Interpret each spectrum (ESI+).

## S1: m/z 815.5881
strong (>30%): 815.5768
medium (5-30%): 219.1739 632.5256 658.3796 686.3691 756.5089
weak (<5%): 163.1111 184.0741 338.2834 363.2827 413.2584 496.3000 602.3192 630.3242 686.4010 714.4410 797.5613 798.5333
A weak lead: PC 36:4;O, C44H80NO9P, [M+NH4]+. RT 298 s.

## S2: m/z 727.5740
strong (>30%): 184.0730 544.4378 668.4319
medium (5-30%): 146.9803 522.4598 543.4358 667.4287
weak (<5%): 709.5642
C41H80N2O6P+; most likely C41H79N2O6P as [M+H]+. No structure assigned. This scan alone may not settle the call. RT 328 s.
Peaks: m/z 184.0730 C5H15NO4P+ | m/z 709.5642 C41H78N2O5P+

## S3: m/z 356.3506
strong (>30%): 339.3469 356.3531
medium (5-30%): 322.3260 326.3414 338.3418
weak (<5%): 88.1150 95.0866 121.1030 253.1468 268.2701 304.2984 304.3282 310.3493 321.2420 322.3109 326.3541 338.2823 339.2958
Ion formula probably C22H46NO2+. RT 261 s.

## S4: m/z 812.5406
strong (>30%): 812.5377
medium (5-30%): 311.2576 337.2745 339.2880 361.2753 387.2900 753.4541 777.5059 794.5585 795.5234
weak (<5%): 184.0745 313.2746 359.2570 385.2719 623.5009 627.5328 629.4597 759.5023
The ion is C44H79NO10P+. RT 296 s.
Peaks: m/z 184.0745 C12H10NO+ | m/z 311.2576 C19H35O3+ | m/z 313.2746 C19H37O3+ | m/z 337.2745 C21H37O3+ | m/z 339.2880 C21H39O3+ | m/z 359.2570 C23H35O3+ | m/z 387.2900 C25H39O3+ | m/z 627.5328 C41H71O4+ | m/z 777.5059 C44H74O9P+ | m/z 812.5377 C44H79NO10P+ (precursor)

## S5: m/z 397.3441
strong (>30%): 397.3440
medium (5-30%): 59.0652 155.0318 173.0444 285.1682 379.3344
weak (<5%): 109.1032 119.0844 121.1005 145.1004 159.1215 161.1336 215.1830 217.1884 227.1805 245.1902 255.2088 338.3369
Precursor loses H2O to 379.3344. Fragments with one fitting formula: 145.1004 C11H13+, 121.1005 C9H13+. RT 259 s.

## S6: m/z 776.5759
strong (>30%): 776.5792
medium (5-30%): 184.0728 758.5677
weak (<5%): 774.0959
Ion formula probably C42H83NO9P+. Another ion of the same compound would help confirm this. RT 286 s.
Peaks: m/z 184.0728 C5H15NO4P+ | m/z 758.5677 C42H81NO8P+ | m/z 776.5792 C42H83NO9P+ (precursor)

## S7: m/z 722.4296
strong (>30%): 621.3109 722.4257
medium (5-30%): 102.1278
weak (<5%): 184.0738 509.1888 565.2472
Fragments with one fitting formula: 102.1278 C6H16N+. Ranked ion formulas (unconfirmed): C35H64NO14+ (91% of fragment height). RT 283 s.

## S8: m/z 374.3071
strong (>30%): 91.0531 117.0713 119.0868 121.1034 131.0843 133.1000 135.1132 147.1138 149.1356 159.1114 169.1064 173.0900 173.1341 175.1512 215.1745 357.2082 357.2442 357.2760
Unassigned. RT 256 s.

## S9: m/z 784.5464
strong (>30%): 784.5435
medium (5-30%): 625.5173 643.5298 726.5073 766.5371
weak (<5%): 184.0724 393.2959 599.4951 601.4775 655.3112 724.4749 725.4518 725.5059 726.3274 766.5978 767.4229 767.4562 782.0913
Ion formula probably C43H79NO9P+. Class: Glycerophospholipids. RT 298 s.
Peaks: m/z 184.0724 C5H15NO4P+ | m/z 643.5298 C41H71O5+ | m/z 726.5073 C40H73NO8P+ | m/z 766.5371 C43H77NO8P+ | m/z 784.5435 C43H79NO9P+ (precursor)

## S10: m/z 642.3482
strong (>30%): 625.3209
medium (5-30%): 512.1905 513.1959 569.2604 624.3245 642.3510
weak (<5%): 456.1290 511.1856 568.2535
Precursor loses NH3 to 625.3209. Ranked ion formulas (unconfirmed): C32H52NO12+ (69% of fragment height). Top candidate: [M+NH4]+ of C32H48O12. Assuming C32H52NO12+: fragments: 625.3209 C32H49O12+, 569.2604 C28H41O12+, 513.1959 C24H33O12+. RT 284 s.

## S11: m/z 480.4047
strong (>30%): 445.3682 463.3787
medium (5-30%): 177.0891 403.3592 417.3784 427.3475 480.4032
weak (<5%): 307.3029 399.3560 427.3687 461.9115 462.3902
Ion formula probably C29H54NO4+. Another ion of the same compound would help confirm this. RT 330 s.
Peaks: m/z 445.3682 C29H49O3+ | m/z 463.3787 C29H51O4+ | m/z 480.4032 C29H54NO4+ (precursor)

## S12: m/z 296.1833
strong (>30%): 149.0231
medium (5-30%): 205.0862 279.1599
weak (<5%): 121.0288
[M+NH4]+ of C16H22O4; probably Dibutyl phthalate, CCCCOC(=O)c1ccccc1C(=O)OCCCC or a near isomer. Class: Benzene and substituted derivatives. RT 274 s.
Peaks: m/z 149.0231 C8H5O3+ | m/z 279.1599 C16H23O4+
Possible structures for C16H22O4 [M+NH4]+ (probability): Dibutyl phthalate, CCCCOC(=O)c1ccccc1C(=O)OCCCC: 45% | Diisobutyl phthalate, CC(C)COC(=O)c1ccccc1C(=O)OCC(C)C: 3% | other: 52%

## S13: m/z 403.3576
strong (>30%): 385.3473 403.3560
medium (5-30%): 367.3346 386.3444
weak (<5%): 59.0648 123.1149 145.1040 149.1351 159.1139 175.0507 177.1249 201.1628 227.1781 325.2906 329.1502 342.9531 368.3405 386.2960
Ion formula probably C27H47O2+. Another ion of the same compound would help confirm this. RT 274 s.
Peaks: m/z 367.3346 C27H43+ | m/z 385.3473 C27H45O+ | m/z 403.3560 C27H47O2+ (precursor)

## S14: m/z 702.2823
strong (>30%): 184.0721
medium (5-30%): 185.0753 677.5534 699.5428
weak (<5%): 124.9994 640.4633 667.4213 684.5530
Unknown. RT 323 s.

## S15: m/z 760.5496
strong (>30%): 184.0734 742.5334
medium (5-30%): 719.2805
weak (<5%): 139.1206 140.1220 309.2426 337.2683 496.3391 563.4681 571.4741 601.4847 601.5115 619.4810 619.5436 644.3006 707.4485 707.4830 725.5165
Ion formula probably C41H79NO9P+. This scan alone may not settle the call. RT 281 s.
Peaks: m/z 184.0734 C5H15NO4P+ | m/z 601.4847 C38H65O5+ | m/z 742.5334 C41H77NO8P+

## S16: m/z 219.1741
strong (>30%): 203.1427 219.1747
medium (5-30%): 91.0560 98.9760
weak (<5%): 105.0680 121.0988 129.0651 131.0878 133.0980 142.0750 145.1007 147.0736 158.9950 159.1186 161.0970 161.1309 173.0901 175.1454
The ion is C15H23O+. This scan alone may not settle the call. RT 340 s.
Peaks: m/z 145.1007 C11H13+ | m/z 203.1427 C14H19O+ | m/z 219.1747 C15H23O+ (precursor)
Possible structures for C15H24O2 [M+H-H2O]+ (probability): 3,5-Di-tert-butyl-4-hydroxybenzyl alcohol, CC(C)(C)c1cc(CO)cc(C(C)(C)C)c1O: 30% | other: 70%

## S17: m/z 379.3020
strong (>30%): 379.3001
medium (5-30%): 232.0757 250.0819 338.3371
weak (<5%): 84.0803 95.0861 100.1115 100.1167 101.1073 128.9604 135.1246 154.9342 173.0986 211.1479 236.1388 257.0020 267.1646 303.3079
Fragments with one fitting formula: 101.1073 C5H13N2+, 100.1115 C6H14N+, 95.0861 C7H11+, 84.0803 C5H10N+. Often a marker: 84.0803 (lysine or pipecolate immonium); isomers are possible. RT 269 s.

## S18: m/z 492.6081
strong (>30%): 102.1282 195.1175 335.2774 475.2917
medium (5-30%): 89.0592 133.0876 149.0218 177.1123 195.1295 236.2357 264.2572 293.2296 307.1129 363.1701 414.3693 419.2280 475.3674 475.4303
Fragments with one fitting formula: 102.1282 C6H16N+, 89.0592 C4H9O2+. RT 325 s.

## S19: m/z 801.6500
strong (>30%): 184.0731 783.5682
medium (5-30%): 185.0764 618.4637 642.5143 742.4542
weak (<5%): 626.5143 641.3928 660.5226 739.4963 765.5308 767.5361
Ion formula probably C45H90N2O7P+. RT 316 s.

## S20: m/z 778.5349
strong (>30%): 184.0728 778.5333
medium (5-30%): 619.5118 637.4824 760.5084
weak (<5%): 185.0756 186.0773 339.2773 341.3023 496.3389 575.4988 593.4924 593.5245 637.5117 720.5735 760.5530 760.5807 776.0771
Ion formula probably C44H77NO8P+. Class: Glycerophospholipids. RT 306 s.
Peaks: m/z 184.0728 C5H15NO4P+ | m/z 778.5333 C44H77NO8P+ (precursor)

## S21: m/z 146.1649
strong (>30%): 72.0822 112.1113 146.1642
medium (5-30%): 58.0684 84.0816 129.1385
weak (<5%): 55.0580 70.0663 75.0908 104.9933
Ion formula probably C7H20N3+. The call may need more than this one scan. RT 279 s.

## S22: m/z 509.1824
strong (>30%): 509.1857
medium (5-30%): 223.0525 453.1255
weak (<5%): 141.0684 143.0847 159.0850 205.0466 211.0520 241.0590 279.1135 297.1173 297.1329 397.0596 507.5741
Reads as metal adduct ion. RT 284 s.

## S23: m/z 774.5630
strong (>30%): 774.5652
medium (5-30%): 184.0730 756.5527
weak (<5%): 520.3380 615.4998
Likely the lipid PC 34:2;O (C42H80NO9P, [M+H]+). RT 286 s.
Peaks: m/z 184.0730 C5H15NO4P+ | m/z 756.5527 C42H79NO8P+ | m/z 774.5652 C42H81NO9P+ (precursor)

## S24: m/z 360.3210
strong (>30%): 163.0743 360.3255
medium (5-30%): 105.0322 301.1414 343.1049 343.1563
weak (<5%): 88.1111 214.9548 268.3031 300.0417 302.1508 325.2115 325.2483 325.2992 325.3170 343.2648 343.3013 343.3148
Ion formula probably C22H43NNaO+. Another ion of the same compound would help confirm this. RT 259 s.

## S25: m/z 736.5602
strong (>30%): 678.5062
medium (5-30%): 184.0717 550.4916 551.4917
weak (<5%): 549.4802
Ion formula probably C44H71N7NaO+. This scan alone may not settle the call. RT 315 s.
Peaks: m/z 184.0717 C8H9N4Na+• | m/z 549.4802 C37H61N2O+ | m/z 678.5062 C42H65N5NaO+

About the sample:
Organism: Homo sapiens
Material: cells
Treatment: BSA-oleic acid
Dose: 200 uM
Strain: HuH-7_Lok
Genotype: mock
Medium: delipidated serum DMEM
Method: positive mode QTOF
Time: 24 hours
Data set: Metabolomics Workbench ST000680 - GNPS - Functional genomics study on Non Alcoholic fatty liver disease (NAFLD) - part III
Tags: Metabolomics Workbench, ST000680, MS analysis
